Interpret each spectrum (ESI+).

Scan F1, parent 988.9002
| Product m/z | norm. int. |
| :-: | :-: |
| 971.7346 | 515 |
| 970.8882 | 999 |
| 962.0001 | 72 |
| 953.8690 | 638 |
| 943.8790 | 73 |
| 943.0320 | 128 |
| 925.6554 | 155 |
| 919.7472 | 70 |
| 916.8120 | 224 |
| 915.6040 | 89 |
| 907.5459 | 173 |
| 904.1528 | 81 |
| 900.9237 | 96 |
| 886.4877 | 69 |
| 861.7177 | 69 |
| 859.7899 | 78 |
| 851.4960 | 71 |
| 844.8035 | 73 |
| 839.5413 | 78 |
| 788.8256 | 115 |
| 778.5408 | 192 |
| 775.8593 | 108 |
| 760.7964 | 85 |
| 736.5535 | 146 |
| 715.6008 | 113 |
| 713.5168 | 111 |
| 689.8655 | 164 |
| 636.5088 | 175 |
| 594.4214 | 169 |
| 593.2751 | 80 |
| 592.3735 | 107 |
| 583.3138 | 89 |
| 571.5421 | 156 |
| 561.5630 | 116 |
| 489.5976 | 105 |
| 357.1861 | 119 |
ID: Neutral losses: H2O to 970.8882, H2O + NH3 to 953.8690. No confident formula. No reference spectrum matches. Elutes at 4264 s.

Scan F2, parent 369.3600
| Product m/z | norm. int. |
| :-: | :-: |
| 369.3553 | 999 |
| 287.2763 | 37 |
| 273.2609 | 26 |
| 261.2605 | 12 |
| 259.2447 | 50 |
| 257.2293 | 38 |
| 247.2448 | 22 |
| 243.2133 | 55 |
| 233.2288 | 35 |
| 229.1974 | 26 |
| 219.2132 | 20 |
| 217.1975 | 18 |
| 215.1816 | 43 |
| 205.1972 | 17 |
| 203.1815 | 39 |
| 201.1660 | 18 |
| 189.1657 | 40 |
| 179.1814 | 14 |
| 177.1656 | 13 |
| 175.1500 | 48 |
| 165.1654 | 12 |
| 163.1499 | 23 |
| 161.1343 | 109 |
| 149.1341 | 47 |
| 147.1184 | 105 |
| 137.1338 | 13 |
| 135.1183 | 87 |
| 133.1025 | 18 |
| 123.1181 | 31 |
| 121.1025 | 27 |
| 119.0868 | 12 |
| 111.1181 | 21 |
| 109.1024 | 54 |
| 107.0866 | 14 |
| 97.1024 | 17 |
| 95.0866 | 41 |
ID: Small ions: 111.1181 C8H15+, 97.1024 C7H13+. No confident formula. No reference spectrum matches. Elutes at 4279 s.

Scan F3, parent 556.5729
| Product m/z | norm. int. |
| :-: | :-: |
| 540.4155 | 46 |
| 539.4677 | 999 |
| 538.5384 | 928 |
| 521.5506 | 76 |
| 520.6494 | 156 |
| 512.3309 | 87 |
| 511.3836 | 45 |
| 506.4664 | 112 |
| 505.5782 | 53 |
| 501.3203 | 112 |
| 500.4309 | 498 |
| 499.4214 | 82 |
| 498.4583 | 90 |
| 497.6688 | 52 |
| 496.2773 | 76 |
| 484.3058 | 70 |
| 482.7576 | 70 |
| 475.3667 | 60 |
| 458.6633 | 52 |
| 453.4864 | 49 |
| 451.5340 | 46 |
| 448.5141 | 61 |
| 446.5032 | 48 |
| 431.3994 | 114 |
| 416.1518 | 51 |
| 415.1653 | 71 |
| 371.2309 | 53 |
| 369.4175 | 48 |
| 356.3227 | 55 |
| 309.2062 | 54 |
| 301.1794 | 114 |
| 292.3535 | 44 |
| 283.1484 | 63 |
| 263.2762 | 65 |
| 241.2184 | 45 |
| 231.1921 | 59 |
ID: Best ion formula, uncertain: C35H74NO3+. This scan alone may not settle the call. Elutes at 4290 s.

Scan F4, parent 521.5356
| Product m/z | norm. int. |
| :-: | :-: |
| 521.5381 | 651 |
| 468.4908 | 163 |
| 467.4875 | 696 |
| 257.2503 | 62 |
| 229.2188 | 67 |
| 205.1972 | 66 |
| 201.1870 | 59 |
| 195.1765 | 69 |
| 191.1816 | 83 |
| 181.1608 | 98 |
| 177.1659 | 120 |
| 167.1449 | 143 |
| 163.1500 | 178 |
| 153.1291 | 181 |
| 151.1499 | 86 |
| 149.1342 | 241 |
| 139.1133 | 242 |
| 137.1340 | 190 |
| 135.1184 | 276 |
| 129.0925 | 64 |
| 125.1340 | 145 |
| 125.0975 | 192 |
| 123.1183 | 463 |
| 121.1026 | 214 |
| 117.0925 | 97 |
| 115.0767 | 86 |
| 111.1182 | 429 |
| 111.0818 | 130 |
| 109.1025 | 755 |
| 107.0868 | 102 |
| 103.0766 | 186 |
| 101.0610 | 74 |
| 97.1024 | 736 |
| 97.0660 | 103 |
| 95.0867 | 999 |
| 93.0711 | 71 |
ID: Tentative formulas, best first: C35H69O2+ (100% of fragment height). If C35H69O2+: main product ions: 467.4875 C31H63O2+, 257.2503 C16H33O2+, 229.2188 C14H29O2+, 205.1972 C15H25+, 201.1870 C12H25O2+, 195.1765 C13H23O+, 191.1816 C14H23+, 181.1608 C12H21O+, 177.1659 C13H21+, 167.1449 C11H19O+, 163.1500 C12H19+, 153.1291 C10H17O+, 151.1499 C11H19+, 149.1342 C11H17+, 139.1133 C9H15O+, 137.1340 C10H17+, 135.1184 C10H15+, 129.0925 C7H13O2+, 125.1340 C9H17+, 125.0975 C8H13O+, 123.1183 C9H15+, 121.1026 C9H13+, 117.0925 C6H13O2+, 115.0767 C6H11O2+, 111.1182 C8H15+, 111.0818 C7H11O+, 109.1025 C8H13+, 107.0868 C8H11+, 103.0766 C5H11O2+, 101.0610 C5H9O2+, 97.1024 C7H13+, 97.0660 C6H9O+, 95.0867 C7H11+, 93.0711 C7H9+. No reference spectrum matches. Elutes at 4286 s.

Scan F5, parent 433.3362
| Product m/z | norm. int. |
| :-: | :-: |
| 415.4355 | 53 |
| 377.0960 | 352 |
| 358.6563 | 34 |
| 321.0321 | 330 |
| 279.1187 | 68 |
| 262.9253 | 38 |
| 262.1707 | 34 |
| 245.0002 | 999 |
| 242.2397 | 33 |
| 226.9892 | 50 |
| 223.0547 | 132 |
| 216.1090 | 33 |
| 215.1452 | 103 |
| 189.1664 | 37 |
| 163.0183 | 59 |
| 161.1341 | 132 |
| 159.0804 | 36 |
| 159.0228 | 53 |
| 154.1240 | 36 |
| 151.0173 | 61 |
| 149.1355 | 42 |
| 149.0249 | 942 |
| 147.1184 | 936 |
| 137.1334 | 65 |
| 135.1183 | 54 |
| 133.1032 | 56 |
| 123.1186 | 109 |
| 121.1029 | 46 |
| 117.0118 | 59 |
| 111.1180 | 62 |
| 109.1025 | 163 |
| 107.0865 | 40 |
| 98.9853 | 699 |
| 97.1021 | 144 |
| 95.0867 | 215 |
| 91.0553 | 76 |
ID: Small ions: 111.1180 C8H15+, 97.1021 C7H13+. No confident formula. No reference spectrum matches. Elutes at 4300 s.

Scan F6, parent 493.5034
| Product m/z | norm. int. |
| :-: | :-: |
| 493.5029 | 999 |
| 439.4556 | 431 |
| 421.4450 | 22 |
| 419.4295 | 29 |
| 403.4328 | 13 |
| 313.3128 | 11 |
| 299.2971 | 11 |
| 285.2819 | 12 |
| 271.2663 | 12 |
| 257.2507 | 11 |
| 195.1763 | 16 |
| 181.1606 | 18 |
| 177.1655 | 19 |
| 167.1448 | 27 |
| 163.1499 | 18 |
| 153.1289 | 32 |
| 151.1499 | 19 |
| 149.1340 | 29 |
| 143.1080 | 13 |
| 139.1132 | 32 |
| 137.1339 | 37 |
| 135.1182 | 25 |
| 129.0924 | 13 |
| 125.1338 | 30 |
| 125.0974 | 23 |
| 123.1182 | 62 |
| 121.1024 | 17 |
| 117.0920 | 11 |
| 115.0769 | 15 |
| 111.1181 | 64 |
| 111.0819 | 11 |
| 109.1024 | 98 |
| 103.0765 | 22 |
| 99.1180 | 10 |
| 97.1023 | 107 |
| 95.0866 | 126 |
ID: Tentative formulas, best first: C33H65O2+ (100% of fragment height). If C33H65O2+: fragment formulas: 439.4556 C29H59O2+, 421.4450 C29H57O+, 419.4295 C29H55O+, 181.1606 C12H21O+, 177.1655 C13H21+, 167.1448 C11H19O+, 163.1499 C12H19+, 153.1289 C10H17O+, 151.1499 C11H19+, 149.1340 C11H17+, 139.1132 C9H15O+, 137.1339 C10H17+, 135.1182 C10H15+, 125.1338 C9H17+, 125.0974 C8H13O+, 123.1182 C9H15+, 111.1181 C8H15+, 109.1024 C8H13+, 103.0765 C5H11O2+, 97.1023 C7H13+, 95.0866 C7H11+. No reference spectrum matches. Elutes at 4219 s.

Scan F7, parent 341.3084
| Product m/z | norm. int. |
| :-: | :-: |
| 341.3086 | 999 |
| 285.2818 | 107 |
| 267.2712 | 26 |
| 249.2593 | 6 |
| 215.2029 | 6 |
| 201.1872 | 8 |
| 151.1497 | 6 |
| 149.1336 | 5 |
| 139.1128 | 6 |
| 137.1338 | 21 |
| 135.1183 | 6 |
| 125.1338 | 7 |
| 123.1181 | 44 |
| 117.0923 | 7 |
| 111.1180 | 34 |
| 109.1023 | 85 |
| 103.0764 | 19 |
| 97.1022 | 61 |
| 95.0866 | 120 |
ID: C21H41O3+; most likely C21H40O3 as [M+H]+. No structure assigned. Confidence 0.72. Elutes at 4226 s.
Assigned peaks: 95.0866 C7H11+ | 97.1022 C7H13+ | 103.0764 C5H11O2+ | 109.1023 C8H13+ | 111.1180 C8H15+ | 117.0923 C6H13O2+ | 123.1181 C9H15+ | 125.1338 C9H17+ | 135.1183 C10H15+ | 137.1338 C10H17+ | 139.1128 C9H15O+ | 149.1336 C11H17+ | 151.1497 C11H19+ | 201.1872 C12H25O2+ | 215.2029 C13H27O2+ | 249.2593 C18H33+ (C3H8O3 lost) | 267.2712 C18H35O+ (C3H6O2 lost) | 285.2818 C18H37O2+ (C3H4O lost) | 341.3086 C21H41O3+ precursor

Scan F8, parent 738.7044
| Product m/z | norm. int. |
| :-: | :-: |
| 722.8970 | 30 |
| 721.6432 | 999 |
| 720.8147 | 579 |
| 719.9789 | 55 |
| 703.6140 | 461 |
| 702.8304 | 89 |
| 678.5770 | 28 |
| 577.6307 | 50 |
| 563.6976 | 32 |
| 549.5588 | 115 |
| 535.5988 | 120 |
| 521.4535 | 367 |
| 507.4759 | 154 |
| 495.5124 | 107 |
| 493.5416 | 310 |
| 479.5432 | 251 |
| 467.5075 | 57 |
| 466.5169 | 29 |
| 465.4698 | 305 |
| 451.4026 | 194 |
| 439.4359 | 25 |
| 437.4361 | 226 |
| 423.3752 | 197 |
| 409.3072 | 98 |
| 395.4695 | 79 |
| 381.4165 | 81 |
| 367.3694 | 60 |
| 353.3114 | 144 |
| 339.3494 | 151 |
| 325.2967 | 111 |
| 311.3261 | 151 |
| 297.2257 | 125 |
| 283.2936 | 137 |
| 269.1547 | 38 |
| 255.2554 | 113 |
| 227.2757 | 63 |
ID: Best ion formula, uncertain: C46H92NO5+. This scan alone may not settle the call. Elutes at 4284 s.

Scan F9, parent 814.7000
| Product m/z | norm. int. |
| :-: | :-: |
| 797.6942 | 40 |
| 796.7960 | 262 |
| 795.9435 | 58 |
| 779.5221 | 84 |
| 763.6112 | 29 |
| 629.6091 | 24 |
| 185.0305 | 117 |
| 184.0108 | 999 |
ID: Tentatively the lipid SM 42:2;O2 (C47H93N2O6P, [M+H]+). What was isolated is the M+1 isotope of that ion. Confidence 0.61. Elutes at 4216 s.

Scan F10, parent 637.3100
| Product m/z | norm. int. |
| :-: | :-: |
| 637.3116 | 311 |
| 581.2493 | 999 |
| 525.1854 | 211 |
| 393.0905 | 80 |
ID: Neutral losses: C4H8 to 581.2493. Tentative formulas, best first: C29H49O15+ (94% of fragment height). If right, neutral C29H48O15, [M+H]+. If C29H49O15+: peaks explained: 581.2493 C25H41O15+, 525.1854 C21H33O15+, 393.0905 C11H21O15+. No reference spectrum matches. Elutes at 4310 s.

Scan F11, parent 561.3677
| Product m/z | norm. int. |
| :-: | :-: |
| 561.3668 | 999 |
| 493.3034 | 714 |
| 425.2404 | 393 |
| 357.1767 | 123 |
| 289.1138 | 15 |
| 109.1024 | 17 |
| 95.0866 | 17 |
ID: Neutral losses: C5H8 to 493.3034. Tentative formulas, best first: C29H53O10+ (96% of fragment height). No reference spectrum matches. Elutes at 4292 s.

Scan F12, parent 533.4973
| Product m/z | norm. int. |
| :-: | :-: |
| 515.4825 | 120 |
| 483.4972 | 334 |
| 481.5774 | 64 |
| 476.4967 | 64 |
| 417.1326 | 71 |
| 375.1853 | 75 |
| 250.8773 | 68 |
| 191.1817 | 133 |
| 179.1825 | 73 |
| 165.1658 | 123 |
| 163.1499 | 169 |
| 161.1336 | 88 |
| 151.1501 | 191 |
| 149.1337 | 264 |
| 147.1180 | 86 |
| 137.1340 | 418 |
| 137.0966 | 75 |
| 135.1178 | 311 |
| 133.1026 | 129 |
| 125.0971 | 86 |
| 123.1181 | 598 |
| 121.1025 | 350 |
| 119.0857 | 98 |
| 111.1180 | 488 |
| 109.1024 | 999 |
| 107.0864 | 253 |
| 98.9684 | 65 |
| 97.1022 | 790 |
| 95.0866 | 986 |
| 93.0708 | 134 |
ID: Best ion formula, uncertain: C33H66NaO3+. This ion alone may not settle the call. Confidence 0.52. Elutes at 4222 s.
Assigned peaks: 93.0708 C7H9+ | 95.0866 C7H11+ | 97.1022 C7H13+ | 107.0864 C8H11+ | 109.1024 C8H13+ | 111.1180 C8H15+ | 121.1025 C9H13+ | 123.1181 C9H15+ | 125.0971 C8H13O+ | 133.1026 C10H13+ | 135.1178 C10H15+ | 137.1340 C10H17+ | 147.1180 C11H15+ | 149.1337 C11H17+ | 151.1501 C11H19+ | 163.1499 C12H19+ | 165.1658 C12H21+ | 179.1825 C13H23+ | 191.1817 C14H23+ | 515.4825 C33H64NaO2+ (H2O lost)

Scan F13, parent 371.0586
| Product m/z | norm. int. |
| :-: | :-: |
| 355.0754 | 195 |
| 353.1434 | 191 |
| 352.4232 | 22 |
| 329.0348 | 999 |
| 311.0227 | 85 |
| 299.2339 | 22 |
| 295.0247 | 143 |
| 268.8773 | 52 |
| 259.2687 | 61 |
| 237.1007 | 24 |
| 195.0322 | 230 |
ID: Tentative formulas, best first: C14H15N2O8S+ (55% of fragment height). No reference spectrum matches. Elutes at 4267 s.

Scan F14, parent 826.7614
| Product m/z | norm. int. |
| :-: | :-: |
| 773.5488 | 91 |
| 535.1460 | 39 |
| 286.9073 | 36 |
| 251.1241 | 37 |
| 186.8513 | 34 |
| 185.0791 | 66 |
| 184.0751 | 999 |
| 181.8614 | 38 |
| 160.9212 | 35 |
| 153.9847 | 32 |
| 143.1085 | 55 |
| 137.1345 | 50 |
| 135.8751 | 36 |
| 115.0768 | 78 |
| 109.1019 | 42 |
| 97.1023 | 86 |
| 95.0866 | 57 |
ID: Small ions: 137.1345 C10H17+, 97.1023 C7H13+. No confident formula. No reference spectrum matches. Elutes at 4243 s.

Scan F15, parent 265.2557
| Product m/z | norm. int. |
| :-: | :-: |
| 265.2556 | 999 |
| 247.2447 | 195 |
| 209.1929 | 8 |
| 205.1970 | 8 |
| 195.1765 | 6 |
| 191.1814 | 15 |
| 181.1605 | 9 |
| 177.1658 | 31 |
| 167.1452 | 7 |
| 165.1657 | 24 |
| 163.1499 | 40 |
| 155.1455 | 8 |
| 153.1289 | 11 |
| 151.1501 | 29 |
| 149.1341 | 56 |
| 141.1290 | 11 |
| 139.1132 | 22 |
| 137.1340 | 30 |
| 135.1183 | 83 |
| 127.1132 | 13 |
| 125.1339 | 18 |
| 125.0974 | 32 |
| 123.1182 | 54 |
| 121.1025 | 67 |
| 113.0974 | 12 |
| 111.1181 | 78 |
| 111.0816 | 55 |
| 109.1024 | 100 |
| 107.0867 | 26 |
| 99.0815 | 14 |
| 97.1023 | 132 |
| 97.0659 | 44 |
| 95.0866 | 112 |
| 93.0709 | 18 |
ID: Composition C18H33O+; not identified further. Class: Fatty Acyls. Confidence 1.00. Elutes at 4313 s.
Assigned peaks: 93.0709 C7H9+ | 95.0866 C7H11+ | 97.0659 C6H9O+ | 97.1023 C7H13+ | 99.0815 C6H11O+ | 107.0867 C8H11+ | 109.1024 C8H13+ | 111.0816 C7H11O+ | 111.1181 C8H15+ | 113.0974 C7H13O+ | 121.1025 C9H13+ | 123.1182 C9H15+ | 125.0974 C8H13O+ | 125.1339 C9H17+ | 127.1132 C8H15O+ | 135.1183 C10H15+ | 137.1340 C10H17+ | 139.1132 C9H15O+ | 141.1290 C9H17O+ | 149.1341 C11H17+ | 151.1501 C11H19+ | 153.1289 C10H17O+ | 163.1499 C12H19+ | 165.1657 C12H21+ | 177.1658 C13H21+ (C5H12O lost) | 181.1605 C12H21O+ (C6H12 lost) | 191.1814 C14H23+ (C4H10O lost) | 205.1970 C15H25+ (C3H8O lost) | 209.1929 C14H25O+ (C4H8 lost) | 247.2447 C18H31+ (H2O lost) | 265.2556 C18H33O+ precursor

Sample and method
Source: Mus musculus
Acquired on: LTQ Orbitrap Velos
Preparation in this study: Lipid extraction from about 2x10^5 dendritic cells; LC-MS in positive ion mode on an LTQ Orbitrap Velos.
Material: dendritic cells
Treatment: West Nile virus wild type (WNV-NY)
Time: 4 h
Method: lipidomics, positive mode, LTQ Orbitrap Velos
Dataset: Mouse dendritic cell lipidome response to wild-type West Nile virus (WNV-NY)
MassIVE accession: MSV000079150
